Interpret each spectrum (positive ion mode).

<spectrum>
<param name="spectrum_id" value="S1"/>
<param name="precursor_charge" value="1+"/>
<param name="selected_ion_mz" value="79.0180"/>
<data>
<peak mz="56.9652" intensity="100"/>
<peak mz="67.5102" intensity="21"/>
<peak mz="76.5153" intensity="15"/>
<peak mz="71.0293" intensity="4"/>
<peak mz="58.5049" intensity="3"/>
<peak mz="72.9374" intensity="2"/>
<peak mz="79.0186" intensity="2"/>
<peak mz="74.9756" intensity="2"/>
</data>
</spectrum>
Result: Tentative composition C5H3O+. May be an in-source fragment. Much of the strong signal is not assigned to this ion. RT 0.8 min.

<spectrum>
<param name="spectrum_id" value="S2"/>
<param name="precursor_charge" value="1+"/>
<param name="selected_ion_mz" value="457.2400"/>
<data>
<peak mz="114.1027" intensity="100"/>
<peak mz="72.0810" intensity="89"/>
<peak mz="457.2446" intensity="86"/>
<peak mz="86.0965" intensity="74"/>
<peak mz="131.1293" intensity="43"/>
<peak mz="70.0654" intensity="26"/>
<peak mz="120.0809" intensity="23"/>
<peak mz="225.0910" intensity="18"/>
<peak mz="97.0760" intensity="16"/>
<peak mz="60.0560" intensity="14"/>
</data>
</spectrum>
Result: Tentative composition C19H33N6O7+. This spectrum alone may not be enough to confirm it. Estimated probability 0.65. RT 3.1 min.
Peak assignments: 70.0654 C4H8N+ | 72.0810 C4H10N+ | 86.0965 C5H12N+ | 97.0760 C5H9N2+ | 114.1027 C5H12N3+ | 120.0809 C8H10N+ | 131.1293 C5H15N4+ | 225.0910 C15H13O2+ | 457.2446 precursor

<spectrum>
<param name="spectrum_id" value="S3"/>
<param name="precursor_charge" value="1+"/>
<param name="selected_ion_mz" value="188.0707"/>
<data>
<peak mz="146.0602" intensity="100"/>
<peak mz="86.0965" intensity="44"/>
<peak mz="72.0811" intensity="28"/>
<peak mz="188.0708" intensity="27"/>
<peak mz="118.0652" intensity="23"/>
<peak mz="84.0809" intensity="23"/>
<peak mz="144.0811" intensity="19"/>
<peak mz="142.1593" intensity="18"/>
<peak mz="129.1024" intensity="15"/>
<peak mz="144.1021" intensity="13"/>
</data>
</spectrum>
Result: Ion formula C11H10NO2+; adduct and structure open. RT 1.3 min.

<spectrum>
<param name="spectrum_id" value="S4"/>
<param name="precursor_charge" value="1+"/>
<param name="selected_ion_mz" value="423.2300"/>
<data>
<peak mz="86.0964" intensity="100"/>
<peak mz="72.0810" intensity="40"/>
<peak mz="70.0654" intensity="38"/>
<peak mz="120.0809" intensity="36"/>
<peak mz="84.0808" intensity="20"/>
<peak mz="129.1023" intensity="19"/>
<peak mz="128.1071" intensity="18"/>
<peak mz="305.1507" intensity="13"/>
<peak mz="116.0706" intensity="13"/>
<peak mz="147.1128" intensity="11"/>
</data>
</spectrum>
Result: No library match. Tentative formulas, best first: C22H35N2O4S+ 0.13. By mass alone: 120.0809 C8H10N+, 116.0706 C5H10NO2+, 86.0964 C5H12N+, 84.0808 C5H10N+, 72.0810 C4H10N+, 70.0654 C4H8N+. Commonly read as 120.0809 (phenylalanine immonium), 86.0964 (leucine or isoleucine immonium), 84.0808 (lysine or pipecolate immonium), though other structures fit. RT 2.3 min.

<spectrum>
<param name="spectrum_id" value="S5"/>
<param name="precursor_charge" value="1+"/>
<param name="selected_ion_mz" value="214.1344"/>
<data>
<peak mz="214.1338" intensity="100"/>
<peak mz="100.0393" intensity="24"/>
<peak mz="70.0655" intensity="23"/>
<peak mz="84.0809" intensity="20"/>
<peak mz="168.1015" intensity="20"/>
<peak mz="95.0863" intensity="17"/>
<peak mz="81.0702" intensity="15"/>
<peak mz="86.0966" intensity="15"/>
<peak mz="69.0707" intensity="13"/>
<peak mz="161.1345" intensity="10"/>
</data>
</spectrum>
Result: Tentative composition C13H16N3+. Estimated probability 0.53. RT 2.9 min.
Peak assignments: 69.0707 C5H9+ (loss of C8H7N3) | 70.0655 C4H8N+ (loss of C9H8N2) | 81.0702 C6H9+ (loss of C7H7N3) | 84.0809 C5H10N+ (loss of C8H6N2) | 86.0966 C5H12N+ (loss of C8H4N2) | 95.0863 C7H11+ (loss of C6H5N3) | 214.1338 precursor

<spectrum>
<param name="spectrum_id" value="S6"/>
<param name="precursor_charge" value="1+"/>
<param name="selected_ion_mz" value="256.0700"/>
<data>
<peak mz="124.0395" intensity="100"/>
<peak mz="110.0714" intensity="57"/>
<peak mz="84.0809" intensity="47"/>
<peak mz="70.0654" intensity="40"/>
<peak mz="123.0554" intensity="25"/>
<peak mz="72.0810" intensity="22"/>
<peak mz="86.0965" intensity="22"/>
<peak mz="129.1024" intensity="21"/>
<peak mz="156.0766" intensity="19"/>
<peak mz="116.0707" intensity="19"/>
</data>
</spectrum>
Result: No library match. No formula scored well. By mass alone: 116.0707 C5H10NO2+, 72.0810 C4H10N+, 70.0654 C4H8N+. Commonly read as 70.0654 (proline immonium), though other structures fit. RT 0.4 min.

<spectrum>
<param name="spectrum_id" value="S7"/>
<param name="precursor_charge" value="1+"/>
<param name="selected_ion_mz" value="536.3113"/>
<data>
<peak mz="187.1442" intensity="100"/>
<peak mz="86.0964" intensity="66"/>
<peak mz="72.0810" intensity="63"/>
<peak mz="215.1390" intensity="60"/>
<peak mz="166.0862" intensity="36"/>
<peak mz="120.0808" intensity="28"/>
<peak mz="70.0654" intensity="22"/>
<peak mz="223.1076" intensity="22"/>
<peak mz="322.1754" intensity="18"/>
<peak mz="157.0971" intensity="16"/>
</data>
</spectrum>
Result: Ion C26H42N5O7+, likely [M+H]+ of C26H41N5O7; structure open. Estimated probability 0.74. RT 2.7 min.
Peak assignments: 70.0654 C4H8N+ | 72.0810 C4H10N+ | 86.0964 C5H12N+ | 120.0808 C8H10N+ | 157.0971 C7H13N2O2+ | 166.0862 C9H12NO2+ | 187.1442 C9H19N2O2+ | 215.1390 C10H19N2O3+ | 223.1076 C11H15N2O3+ | 322.1754 C16H24N3O4+

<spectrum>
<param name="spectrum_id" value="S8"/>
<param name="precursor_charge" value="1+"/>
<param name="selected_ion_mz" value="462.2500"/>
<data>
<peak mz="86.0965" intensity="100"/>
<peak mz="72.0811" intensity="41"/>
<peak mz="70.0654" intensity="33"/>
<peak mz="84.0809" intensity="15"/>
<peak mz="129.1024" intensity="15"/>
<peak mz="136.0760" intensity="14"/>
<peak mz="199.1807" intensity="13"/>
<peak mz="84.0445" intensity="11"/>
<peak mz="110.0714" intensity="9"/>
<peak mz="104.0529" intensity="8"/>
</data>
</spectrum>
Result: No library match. No formula scored well. By mass alone: 86.0965 C5H12N+, 84.0809 C5H10N+, 84.0445 C4H6NO+, 72.0811 C4H10N+, 70.0654 C4H8N+. Commonly read as 86.0965 (leucine or isoleucine immonium), 84.0809 (lysine or pipecolate immonium), 70.0654 (proline immonium), though other structures fit. RT 1.8 min.

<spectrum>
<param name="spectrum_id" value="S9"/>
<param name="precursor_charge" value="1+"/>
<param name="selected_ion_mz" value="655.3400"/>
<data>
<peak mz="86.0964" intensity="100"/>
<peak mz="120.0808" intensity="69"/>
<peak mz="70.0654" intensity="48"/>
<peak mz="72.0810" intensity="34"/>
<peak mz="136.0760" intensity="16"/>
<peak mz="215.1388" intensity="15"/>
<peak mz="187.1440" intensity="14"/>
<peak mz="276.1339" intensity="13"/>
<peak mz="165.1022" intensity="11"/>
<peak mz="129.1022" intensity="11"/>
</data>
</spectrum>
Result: Ion C33H47N6O8+, likely [M+H]+ of C33H46N6O8; structure open. Likely class: Carboxylic acids and derivatives. This scan alone may not settle the call. Estimated probability 0.87. RT 3.0 min.
Peak assignments: 70.0654 C4H8N+ | 72.0810 C4H10N+ | 86.0964 C5H12N+ | 120.0808 C8H10N+ | 129.1022 C6H13N2O+ | 136.0760 C8H10NO+ | 165.1022 C9H13N2O+ | 187.1440 C9H19N2O2+ | 215.1388 C10H19N2O3+ | 276.1339 C14H18N3O3+

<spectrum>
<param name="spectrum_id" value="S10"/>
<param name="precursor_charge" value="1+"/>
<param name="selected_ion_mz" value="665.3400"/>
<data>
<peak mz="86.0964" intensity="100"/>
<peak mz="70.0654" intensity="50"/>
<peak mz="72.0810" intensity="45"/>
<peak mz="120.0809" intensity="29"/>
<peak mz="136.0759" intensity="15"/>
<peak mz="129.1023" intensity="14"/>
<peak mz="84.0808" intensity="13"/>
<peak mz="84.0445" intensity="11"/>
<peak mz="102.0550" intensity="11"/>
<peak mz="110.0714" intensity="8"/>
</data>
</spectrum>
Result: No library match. No formula scored well. By mass alone: 120.0809 C8H10N+, 102.0550 C4H8NO2+, 86.0964 C5H12N+, 84.0808 C5H10N+, 84.0445 C4H6NO+, 72.0810 C4H10N+, 70.0654 C4H8N+. Commonly read as 120.0809 (phenylalanine immonium), 86.0964 (leucine or isoleucine immonium), 70.0654 (proline immonium), though other structures fit. RT 2.8 min.

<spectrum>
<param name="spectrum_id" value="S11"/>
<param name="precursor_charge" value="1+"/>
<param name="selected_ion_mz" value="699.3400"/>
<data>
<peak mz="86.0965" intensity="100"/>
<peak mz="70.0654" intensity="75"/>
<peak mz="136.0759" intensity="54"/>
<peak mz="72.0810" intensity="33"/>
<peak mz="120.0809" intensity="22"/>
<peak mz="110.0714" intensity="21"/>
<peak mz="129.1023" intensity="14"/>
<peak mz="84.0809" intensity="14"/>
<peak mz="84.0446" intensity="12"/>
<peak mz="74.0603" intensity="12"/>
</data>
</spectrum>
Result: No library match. No formula scored well. By mass alone: 120.0809 C8H10N+, 86.0965 C5H12N+, 84.0809 C5H10N+, 84.0446 C4H6NO+, 74.0603 C3H8NO+, 72.0810 C4H10N+, 70.0654 C4H8N+. Commonly read as 120.0809 (phenylalanine immonium), 86.0965 (leucine or isoleucine immonium), 70.0654 (proline immonium), though other structures fit. RT 2.8 min.

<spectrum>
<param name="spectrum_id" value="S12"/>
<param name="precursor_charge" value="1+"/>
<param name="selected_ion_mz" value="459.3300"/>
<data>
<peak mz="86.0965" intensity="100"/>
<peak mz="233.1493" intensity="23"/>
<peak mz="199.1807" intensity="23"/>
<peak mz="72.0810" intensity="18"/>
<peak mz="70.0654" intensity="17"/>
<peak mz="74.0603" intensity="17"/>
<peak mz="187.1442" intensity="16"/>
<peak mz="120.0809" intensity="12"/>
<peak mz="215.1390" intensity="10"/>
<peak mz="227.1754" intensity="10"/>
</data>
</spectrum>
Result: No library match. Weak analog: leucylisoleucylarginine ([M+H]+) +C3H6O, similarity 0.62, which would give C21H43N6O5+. No formula scored well. By mass alone: 120.0809 C8H10N+, 86.0965 C5H12N+, 74.0603 C3H8NO+, 72.0810 C4H10N+, 70.0654 C4H8N+. Commonly read as 86.0965 (leucine or isoleucine immonium), 70.0654 (proline immonium), though other structures fit. RT 2.8 min.

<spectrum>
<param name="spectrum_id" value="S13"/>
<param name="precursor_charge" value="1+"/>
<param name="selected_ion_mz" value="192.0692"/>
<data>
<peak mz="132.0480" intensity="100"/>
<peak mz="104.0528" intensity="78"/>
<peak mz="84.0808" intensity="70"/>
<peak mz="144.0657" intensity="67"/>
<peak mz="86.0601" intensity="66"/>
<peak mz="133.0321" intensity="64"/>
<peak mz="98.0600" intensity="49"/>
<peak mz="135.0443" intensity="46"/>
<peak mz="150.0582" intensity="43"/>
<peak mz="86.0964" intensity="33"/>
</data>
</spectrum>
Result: [M+H]+ of C7H13NO3S; a weak lead is N-acetyl-dl-methionine, CSCCC(NC(C)=O)C(=O)O or something close to it. Estimated probability 0.52. RT 1.0 min.
Chance of each structure for C7H13NO3S [M+H]+: 36% N-acetyl-dl-methionine, CSCCC(NC(C)=O)C(=O)O | 64% other
Peak assignments: 84.0808 C5H10N+ (loss of C2H4O3S) | 86.0601 C4H8NO+ (loss of C3H6O2S) | 86.0964 C5H12N+ (loss of C2H2O3S) | 98.0600 C5H8NO+ (loss of C2H6O2S) | 104.0528 C4H10NS+ (loss of C3H4O3) | 132.0480 C5H10NOS+ (loss of C2H4O2) | 133.0321 C5H9O2S+ (loss of C2H5NO) | 144.0657 C6H10NO3+ (loss of CH4S) | 150.0582 C5H12NO2S+ (loss of C2H2O)

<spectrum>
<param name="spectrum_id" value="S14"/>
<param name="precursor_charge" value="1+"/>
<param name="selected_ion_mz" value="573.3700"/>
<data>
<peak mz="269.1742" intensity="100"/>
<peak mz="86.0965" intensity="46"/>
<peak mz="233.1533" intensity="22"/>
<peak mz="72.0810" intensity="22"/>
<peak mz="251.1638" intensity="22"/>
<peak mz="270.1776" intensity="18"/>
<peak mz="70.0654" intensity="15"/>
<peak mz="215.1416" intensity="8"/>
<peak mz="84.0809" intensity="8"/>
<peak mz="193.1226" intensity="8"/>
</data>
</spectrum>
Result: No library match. No formula scored well. By mass alone: 86.0965 C5H12N+, 84.0809 C5H10N+, 72.0810 C4H10N+, 70.0654 C4H8N+. Commonly read as 86.0965 (leucine or isoleucine immonium), 70.0654 (proline immonium), though other structures fit. RT 2.0 min.

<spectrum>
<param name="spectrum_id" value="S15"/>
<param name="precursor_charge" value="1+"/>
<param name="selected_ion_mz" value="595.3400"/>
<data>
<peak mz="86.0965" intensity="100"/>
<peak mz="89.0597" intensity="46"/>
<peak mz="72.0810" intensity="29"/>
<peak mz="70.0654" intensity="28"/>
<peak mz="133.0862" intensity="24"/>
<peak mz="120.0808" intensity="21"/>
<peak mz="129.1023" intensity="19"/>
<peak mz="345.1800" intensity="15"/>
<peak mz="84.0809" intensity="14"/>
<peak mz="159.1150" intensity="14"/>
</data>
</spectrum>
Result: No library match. No formula scored well. By mass alone: 120.0808 C8H10N+, 89.0597 C4H9O2+, 86.0965 C5H12N+, 84.0809 C5H10N+, 72.0810 C4H10N+, 70.0654 C4H8N+. Commonly read as 120.0808 (phenylalanine immonium), 89.0597 (polyethylene glycol unit), 86.0965 (leucine or isoleucine immonium), though other structures fit. RT 3.4 min.

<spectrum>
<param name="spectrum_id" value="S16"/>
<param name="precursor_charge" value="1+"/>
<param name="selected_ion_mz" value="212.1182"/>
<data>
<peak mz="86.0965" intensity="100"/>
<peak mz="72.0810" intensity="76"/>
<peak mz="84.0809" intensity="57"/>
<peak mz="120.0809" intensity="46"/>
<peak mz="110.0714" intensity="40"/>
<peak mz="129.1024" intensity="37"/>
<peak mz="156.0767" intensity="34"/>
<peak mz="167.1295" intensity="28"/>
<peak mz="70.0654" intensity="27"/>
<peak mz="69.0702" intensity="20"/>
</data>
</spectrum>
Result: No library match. Tentative formulas, best first: C13H14N3+ 0.44. By mass alone: 120.0809 C8H10N+, 86.0965 C5H12N+, 84.0809 C5H10N+, 72.0810 C4H10N+. Commonly read as 120.0809 (phenylalanine immonium), 86.0965 (leucine or isoleucine immonium), 84.0809 (lysine or pipecolate immonium), though other structures fit. RT 0.7 min.

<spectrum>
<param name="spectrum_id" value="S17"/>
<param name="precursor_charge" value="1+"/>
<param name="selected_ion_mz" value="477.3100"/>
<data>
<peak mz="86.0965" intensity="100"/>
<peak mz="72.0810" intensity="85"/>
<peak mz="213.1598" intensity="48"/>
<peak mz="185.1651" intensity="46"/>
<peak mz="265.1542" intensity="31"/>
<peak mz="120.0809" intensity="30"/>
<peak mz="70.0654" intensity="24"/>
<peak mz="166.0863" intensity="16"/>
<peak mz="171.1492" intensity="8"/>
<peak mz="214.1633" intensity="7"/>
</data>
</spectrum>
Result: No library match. No formula scored well. By mass alone: 120.0809 C8H10N+, 86.0965 C5H12N+, 72.0810 C4H10N+, 70.0654 C4H8N+. Commonly read as 120.0809 (phenylalanine immonium), 86.0965 (leucine or isoleucine immonium), 70.0654 (proline immonium), though other structures fit. RT 2.9 min.

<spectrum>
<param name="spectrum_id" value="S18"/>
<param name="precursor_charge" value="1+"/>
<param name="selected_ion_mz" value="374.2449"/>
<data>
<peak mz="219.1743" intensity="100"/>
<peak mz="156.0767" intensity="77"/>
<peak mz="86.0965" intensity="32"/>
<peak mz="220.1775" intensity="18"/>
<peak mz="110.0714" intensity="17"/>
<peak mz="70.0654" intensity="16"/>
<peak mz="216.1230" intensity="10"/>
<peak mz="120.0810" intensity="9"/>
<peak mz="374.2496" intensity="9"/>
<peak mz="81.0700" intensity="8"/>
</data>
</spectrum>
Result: Ion C21H32N3O3+, likely [M+H]+ of C21H31N3O3; structure open. Likely class: Carboxylic acids and derivatives. Estimated probability 0.90. RT 3.2 min.
Chance of each structure for C21H31N3O3 [M+H]+: 20% CC(C)(C)c1cc(CNC(Cc2cnc[nH]2)C(=O)O)cc(C(C)(C)C)c1O (in silico) | 80% other
Peak assignments: 70.0654 C4H8N+ | 81.0700 C6H9+ | 86.0965 C5H12N+ | 110.0714 C5H8N3+ | 120.0810 C8H10N+ | 156.0767 C6H10N3O2+ | 219.1743 C15H23O+ (loss of C6H9N3O2)

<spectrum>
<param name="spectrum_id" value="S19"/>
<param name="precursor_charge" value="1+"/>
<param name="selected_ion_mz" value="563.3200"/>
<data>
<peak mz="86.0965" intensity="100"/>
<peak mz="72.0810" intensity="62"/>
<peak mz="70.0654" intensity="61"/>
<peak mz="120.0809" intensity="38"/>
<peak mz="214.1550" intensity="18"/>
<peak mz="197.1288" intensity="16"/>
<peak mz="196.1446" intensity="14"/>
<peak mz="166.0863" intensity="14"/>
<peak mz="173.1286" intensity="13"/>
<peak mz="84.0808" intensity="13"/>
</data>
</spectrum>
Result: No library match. No formula scored well. By mass alone: 120.0809 C8H10N+, 86.0965 C5H12N+, 84.0808 C5H10N+, 72.0810 C4H10N+, 70.0654 C4H8N+. Commonly read as 120.0809 (phenylalanine immonium), 86.0965 (leucine or isoleucine immonium), 70.0654 (proline immonium), though other structures fit. RT 2.7 min.

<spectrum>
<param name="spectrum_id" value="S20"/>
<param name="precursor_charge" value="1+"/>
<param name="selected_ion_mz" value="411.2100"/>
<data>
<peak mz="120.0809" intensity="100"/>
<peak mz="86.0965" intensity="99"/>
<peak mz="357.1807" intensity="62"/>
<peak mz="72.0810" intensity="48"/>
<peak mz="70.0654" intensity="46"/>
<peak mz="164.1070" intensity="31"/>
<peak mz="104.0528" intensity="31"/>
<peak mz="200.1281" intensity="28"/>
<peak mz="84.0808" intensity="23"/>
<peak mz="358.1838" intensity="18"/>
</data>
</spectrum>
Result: Ion C20H31N2O7+, likely [M+H]+ of C20H30N2O7; structure open. Estimated probability 0.74. RT 2.3 min.
Peak assignments: 70.0654 C4H8N+ | 72.0810 C4H10N+ | 84.0808 C5H10N+ | 86.0965 C5H12N+ | 120.0809 C8H10N+ | 164.1070 C10H14NO+ | 200.1281 C10H18NO3+ | 357.1807 C20H25N2O4+ (loss of 3 H2O)

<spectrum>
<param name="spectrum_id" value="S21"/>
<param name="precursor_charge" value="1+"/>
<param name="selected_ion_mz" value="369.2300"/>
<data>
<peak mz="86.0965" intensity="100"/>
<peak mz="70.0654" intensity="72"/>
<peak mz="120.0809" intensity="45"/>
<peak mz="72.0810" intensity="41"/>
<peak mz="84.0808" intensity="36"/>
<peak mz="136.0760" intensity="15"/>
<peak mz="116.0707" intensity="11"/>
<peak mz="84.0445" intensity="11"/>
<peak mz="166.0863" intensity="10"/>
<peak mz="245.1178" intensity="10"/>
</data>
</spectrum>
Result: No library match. No formula scored well. By mass alone: 120.0809 C8H10N+, 116.0707 C5H10NO2+, 86.0965 C5H12N+, 84.0808 C5H10N+, 84.0445 C4H6NO+, 72.0810 C4H10N+, 70.0654 C4H8N+. Commonly read as 120.0809 (phenylalanine immonium), 86.0965 (leucine or isoleucine immonium), 84.0808 (lysine or pipecolate immonium), though other structures fit. RT 2.9 min.

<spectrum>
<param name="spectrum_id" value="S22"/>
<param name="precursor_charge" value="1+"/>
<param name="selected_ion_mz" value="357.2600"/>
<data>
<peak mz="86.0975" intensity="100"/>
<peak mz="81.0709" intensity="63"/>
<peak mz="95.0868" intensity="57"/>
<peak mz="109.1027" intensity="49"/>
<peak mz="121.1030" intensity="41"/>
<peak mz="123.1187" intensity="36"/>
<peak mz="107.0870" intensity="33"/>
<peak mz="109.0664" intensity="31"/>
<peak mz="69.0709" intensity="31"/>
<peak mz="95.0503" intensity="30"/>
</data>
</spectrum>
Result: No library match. No formula scored well. By mass alone: 109.1027 C8H13+, 107.0870 C8H11+, 95.0868 C7H11+, 95.0503 C6H7O+, 86.0975 C5H12N+, 81.0709 C6H9+, 69.0709 C5H9+. Commonly read as 86.0975 (leucine or isoleucine immonium), though other structures fit. RT 3.4 min.

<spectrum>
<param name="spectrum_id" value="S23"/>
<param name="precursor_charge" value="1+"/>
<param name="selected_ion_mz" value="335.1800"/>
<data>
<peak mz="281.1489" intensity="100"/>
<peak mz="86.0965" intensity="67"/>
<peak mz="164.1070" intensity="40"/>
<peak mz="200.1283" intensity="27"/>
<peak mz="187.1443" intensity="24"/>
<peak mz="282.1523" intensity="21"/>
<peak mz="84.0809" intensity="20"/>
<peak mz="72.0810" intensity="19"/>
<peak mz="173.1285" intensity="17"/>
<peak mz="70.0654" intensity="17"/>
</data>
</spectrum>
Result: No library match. Tentative formulas, best first: C14H27N2O7+ 0.55. If right, neutral C14H26N2O7, [M+H]+. If C14H27N2O7+: peaks explained: 281.1489 C14H21N2O4+, 200.1283 C10H18NO3+, 187.1443 C9H19N2O2+, 173.1285 C8H17N2O2+, 164.1070 C10H14NO+, 86.0965 C5H12N+, 84.0809 C5H10N+, 72.0810 C4H10N+, 70.0654 C4H8N+. Losses from the precursor: 3 H2O to 281.1489, C6H10O5 to 173.1285. RT 0.6 min.

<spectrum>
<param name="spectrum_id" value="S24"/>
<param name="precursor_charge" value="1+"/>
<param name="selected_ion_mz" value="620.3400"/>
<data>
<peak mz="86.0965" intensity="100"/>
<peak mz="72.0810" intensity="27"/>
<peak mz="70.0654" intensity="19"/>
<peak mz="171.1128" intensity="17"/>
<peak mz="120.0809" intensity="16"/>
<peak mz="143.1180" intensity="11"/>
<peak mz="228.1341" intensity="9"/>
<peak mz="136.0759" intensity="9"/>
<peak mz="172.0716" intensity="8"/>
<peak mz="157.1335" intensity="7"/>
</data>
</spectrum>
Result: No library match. No formula scored well. By mass alone: 120.0809 C8H10N+, 86.0965 C5H12N+, 72.0810 C4H10N+, 70.0654 C4H8N+. Commonly read as 120.0809 (phenylalanine immonium), 86.0965 (leucine or isoleucine immonium), 70.0654 (proline immonium), though other structures fit. RT 2.6 min.

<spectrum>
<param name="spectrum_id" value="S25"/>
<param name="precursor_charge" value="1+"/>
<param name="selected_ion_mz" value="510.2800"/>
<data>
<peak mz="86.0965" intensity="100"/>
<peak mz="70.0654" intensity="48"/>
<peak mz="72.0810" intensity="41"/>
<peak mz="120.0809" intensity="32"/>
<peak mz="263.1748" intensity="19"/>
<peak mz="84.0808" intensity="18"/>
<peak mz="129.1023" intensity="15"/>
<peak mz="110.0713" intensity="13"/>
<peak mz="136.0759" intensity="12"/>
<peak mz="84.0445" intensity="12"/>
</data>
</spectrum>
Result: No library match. No formula scored well. By mass alone: 120.0809 C8H10N+, 86.0965 C5H12N+, 84.0808 C5H10N+, 84.0445 C4H6NO+, 72.0810 C4H10N+, 70.0654 C4H8N+. Commonly read as 120.0809 (phenylalanine immonium), 86.0965 (leucine or isoleucine immonium), 84.0808 (lysine or pipecolate immonium), though other structures fit. RT 2.7 min.

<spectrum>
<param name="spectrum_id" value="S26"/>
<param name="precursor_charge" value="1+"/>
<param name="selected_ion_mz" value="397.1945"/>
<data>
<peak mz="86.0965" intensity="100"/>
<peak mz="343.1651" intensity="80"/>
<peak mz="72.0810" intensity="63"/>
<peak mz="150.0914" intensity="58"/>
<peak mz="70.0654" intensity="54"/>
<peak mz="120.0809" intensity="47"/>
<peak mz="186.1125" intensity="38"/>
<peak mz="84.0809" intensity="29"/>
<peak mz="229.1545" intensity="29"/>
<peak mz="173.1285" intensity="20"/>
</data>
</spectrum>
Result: Ion C19H29N2O7+, likely [M+H]+ of C19H28N2O7; structure open. Estimated probability 0.90. RT 2.4 min.
Peak assignments: 70.0654 C4H8N+ | 72.0810 C4H10N+ | 84.0809 C5H10N+ | 86.0965 C5H12N+ | 120.0809 C8H10N+ | 150.0914 C9H12NO+ | 173.1285 C8H17N2O2+ | 186.1125 C9H16NO3+ | 229.1545 C11H21N2O3+ (loss of C8H8O4) | 343.1651 C19H23N2O4+ (loss of 3 H2O)

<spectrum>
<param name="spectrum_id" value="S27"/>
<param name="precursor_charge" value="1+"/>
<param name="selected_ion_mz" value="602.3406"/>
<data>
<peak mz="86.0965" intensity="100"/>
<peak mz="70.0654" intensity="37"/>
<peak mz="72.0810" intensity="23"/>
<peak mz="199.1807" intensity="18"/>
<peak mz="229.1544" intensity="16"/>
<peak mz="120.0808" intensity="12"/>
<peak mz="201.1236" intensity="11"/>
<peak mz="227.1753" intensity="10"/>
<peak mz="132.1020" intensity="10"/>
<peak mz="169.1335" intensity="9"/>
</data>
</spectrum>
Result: Tentative composition C27H48N5O10+. Estimated probability 0.59. RT 2.6 min.
Peak assignments: 70.0654 C4H8N+ | 72.0810 C4H10N+ | 86.0965 C5H12N+ | 120.0808 C8H10N+ | 132.1020 C6H14NO2+ | 169.1335 C9H17N2O+ | 199.1807 C11H23N2O+ | 201.1236 C9H17N2O3+ | 227.1753 C12H23N2O2+ | 229.1544 C11H21N2O3+

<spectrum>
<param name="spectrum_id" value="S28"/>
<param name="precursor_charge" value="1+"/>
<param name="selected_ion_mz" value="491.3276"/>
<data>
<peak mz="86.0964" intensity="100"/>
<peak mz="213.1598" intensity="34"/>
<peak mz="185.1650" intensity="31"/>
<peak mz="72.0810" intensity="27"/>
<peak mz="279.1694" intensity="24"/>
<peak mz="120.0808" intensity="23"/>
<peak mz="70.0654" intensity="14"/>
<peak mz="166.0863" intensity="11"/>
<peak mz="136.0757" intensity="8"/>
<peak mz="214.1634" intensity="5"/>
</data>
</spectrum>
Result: [M+H]+ of C26H42N4O5; a weak lead is CC(C)CC(N)C(=O)NC(CC(C)C)C(=O)NC(C(=O)NC(Cc1ccccc1)C(=O)O)C(C)C or something close to it. Likely class: Polypeptides. Estimated probability 0.53. RT 3.2 min.
Peak assignments: 70.0654 C4H8N+ | 72.0810 C4H10N+ | 86.0964 C5H12N+ | 120.0808 C8H10N+ | 136.0757 C8H10NO+ | 166.0863 C9H12NO2+ | 185.1650 C10H21N2O+ | 213.1598 C11H21N2O2+ | 279.1694 C15H23N2O3+

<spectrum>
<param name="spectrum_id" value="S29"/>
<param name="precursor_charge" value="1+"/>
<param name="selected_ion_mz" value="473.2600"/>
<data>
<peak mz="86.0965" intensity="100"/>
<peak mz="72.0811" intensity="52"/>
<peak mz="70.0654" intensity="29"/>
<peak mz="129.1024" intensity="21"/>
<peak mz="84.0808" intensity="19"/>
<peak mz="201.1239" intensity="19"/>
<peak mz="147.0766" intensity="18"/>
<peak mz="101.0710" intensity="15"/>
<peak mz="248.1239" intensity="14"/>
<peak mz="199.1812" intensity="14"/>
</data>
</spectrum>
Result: Tentative composition C21H37N4O8+. Estimated probability 0.69. RT 1.4 min.
Peak assignments: 70.0654 C4H8N+ | 72.0811 C4H10N+ | 84.0808 C5H10N+ | 86.0965 C5H12N+ | 101.0710 C4H9N2O+ | 129.1024 C6H13N2O+ | 147.0766 C5H11N2O3+ | 199.1812 C11H23N2O+ | 201.1239 C9H17N2O3+ | 248.1239 C9H18N3O5+

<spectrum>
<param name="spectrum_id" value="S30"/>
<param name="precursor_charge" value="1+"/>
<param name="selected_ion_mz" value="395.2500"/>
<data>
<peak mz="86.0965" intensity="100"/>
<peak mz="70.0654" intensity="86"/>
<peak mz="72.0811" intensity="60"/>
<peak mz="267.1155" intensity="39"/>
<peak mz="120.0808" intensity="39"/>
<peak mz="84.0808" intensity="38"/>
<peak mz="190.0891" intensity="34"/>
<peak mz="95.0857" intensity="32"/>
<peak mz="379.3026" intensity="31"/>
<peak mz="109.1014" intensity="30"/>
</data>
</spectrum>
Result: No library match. No formula scored well. By mass alone: 120.0808 C8H10N+, 109.1014 C8H13+, 95.0857 C7H11+, 86.0965 C5H12N+, 84.0808 C5H10N+, 72.0811 C4H10N+, 70.0654 C4H8N+. Commonly read as 120.0808 (phenylalanine immonium), 86.0965 (leucine or isoleucine immonium), 84.0808 (lysine or pipecolate immonium), though other structures fit. RT 3.4 min.

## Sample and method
Organism or sample type: Mus musculus
Instrument: Q Exactive
Run details: method: RPLC positive mode Q Exactive; material: feces; treatment: air (control); health: healthy; time: age 10 weeks; medium: high-fat diet; genotype: Ldlr knockout
Study: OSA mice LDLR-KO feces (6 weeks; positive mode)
